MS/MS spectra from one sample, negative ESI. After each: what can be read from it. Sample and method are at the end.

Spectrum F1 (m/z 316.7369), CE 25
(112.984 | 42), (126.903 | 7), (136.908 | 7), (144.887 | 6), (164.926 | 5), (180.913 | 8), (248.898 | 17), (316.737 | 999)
Likely inorganic or metal-containing ion. Retention 1.6 min.

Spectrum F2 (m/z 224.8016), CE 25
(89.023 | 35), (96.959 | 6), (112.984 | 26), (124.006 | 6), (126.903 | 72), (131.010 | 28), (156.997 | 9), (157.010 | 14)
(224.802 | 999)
Likely inorganic or metal-containing ion. This scan alone may not settle the call. Retention 1.6 min.

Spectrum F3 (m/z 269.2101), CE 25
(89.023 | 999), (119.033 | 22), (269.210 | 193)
Best ion formula, uncertain: C16H29O3-. This scan alone may not settle the call. Much of the strong signal is not assigned to this ion. The spectrum may be mixed. Retention 1.7 min.

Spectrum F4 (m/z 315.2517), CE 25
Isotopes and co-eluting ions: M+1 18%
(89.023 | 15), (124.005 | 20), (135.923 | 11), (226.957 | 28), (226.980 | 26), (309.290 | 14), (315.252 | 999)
Best ion formula, uncertain: C18H35O4-. This scan alone may not settle the call. Retention 1.6 min.

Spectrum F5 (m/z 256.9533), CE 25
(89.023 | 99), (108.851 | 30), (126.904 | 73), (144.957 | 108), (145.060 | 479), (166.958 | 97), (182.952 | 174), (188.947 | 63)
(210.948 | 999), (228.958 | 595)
Likely inorganic or metal-containing ion. The spectrum may be mixed. Retention 1.6 min.

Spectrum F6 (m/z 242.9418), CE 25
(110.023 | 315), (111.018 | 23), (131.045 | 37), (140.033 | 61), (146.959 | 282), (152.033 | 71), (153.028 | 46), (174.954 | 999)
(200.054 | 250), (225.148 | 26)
Likely inorganic or metal-containing ion. The spectrum may be mixed. Retention 1.6 min.

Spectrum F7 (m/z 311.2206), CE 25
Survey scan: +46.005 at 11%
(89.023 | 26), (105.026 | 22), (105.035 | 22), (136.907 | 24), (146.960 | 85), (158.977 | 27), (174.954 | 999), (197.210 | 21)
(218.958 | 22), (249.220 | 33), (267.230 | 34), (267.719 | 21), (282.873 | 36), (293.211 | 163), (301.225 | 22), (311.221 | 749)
Best ion formula, uncertain: C18H31O4-. Retention 1.6 min.

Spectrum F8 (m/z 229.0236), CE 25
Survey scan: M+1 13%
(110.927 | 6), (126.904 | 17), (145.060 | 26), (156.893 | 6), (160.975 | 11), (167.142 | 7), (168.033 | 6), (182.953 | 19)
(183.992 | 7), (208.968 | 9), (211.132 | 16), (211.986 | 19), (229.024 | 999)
Likely inorganic or metal-containing ion. Retention 1.6 min.

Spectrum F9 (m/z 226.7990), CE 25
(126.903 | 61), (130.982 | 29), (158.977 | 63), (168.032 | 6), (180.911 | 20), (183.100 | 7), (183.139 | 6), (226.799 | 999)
Likely inorganic or metal-containing ion. Retention 1.7 min.

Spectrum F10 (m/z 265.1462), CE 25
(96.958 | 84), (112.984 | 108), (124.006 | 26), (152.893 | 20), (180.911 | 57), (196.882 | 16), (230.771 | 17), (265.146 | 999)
Likely inorganic or metal-containing ion. Retention 1.6 min.

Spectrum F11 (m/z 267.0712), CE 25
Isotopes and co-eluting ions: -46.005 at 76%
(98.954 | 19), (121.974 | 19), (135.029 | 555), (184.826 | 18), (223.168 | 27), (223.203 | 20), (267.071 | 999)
Losses from the precursor: C5H8O4 to 135.029. Ion formula C10H11N4O5-; adduct and structure open. This scan alone may not settle the call. Retention 1.6 min.

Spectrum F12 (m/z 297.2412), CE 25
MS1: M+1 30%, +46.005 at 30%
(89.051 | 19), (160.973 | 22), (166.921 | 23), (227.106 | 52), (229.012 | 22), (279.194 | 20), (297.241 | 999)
Ion formula C18H33O3-; adduct and structure open. This scan alone may not settle the call. Retention 1.6 min.

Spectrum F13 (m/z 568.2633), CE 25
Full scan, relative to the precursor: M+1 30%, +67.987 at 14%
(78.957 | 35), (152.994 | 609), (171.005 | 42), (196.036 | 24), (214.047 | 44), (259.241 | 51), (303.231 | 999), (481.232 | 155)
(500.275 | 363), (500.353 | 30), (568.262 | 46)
Fragments: 303.231 C20H31O2-, 152.994 C3H6O5P-. Probably LPS 22:6, C28H44NO9P, as [M-H]-. Retention 1.7 min.

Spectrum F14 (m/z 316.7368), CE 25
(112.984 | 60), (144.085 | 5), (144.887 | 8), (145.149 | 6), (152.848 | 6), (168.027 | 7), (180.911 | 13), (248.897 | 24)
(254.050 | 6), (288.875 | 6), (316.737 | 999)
Likely inorganic or metal-containing ion. Retention 1.7 min.

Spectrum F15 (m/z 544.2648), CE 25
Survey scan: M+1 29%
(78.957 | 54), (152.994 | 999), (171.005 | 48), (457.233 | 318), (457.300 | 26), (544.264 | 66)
Main product ions: 457.233 C23H38O7P-, 171.005 C3H8O6P-, 152.994 C3H6O5P-. A weak lead: LPS 20:4, C26H44NO9P, [M-H]-. Retention 1.6 min.

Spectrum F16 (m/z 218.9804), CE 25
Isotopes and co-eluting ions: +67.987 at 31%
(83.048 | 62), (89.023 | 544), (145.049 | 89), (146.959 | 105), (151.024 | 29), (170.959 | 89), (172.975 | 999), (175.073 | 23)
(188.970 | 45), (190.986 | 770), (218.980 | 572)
Likely inorganic or metal-containing ion. Retention 1.6 min.

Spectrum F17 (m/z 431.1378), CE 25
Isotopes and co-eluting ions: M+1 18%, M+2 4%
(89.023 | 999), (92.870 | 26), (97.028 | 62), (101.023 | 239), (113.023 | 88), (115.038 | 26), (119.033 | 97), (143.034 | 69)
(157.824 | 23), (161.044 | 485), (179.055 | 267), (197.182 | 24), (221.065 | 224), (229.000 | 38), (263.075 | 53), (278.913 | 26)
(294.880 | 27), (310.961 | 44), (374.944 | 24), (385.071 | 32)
Fragment formulas: 221.065 C8H13O7-, 179.055 C6H11O6-, 161.044 C6H9O5-, 143.034 C6H7O4-, 119.033 C4H7O4-, 113.023 C5H5O3-. Best ion formula, uncertain: C15H27O14-. Much of the strong signal is not assigned to this ion. Retention 1.6 min.

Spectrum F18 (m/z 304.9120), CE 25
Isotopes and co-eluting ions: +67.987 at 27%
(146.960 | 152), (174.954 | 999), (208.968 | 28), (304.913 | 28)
Likely inorganic or metal-containing ion. This scan alone may not settle the call. Retention 1.6 min.

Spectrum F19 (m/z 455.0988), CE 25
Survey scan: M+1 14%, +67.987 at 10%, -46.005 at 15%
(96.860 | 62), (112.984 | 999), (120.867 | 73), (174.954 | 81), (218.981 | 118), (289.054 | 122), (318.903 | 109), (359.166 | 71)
Formula candidates: C22H20FN4O2S2-, score 0.23. Retention 1.7 min.

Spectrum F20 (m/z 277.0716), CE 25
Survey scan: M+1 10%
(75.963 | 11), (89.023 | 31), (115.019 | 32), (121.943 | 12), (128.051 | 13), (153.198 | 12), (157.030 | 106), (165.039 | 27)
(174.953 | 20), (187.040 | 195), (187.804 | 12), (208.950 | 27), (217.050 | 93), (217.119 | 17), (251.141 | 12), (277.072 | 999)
Losses from the precursor: C2H4O2 to 217.050, C6H10O5 to 115.019. Retention 1.6 min.

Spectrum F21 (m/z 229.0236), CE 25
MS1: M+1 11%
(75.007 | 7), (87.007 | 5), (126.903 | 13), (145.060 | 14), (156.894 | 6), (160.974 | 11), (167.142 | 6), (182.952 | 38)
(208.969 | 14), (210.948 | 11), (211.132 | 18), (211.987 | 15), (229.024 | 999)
Likely inorganic or metal-containing ion. Retention 1.7 min.

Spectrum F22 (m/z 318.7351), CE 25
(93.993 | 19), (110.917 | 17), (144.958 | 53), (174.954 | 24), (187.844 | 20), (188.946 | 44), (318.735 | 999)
Likely inorganic or metal-containing ion. Retention 1.6 min.

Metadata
Source: Mus musculus
Mass spectrometer: Thermo Q Exactive Plus Orbitrap
Preparation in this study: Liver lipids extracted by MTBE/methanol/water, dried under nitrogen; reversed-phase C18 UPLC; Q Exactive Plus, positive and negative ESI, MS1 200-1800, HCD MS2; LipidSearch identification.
Genotype: LBP overexpression knock-in (LBP KI/KI)
Method: negative mode, reversed phase C18
Time: 16 weeks
Treatment: normal diet
Material: liver
Title: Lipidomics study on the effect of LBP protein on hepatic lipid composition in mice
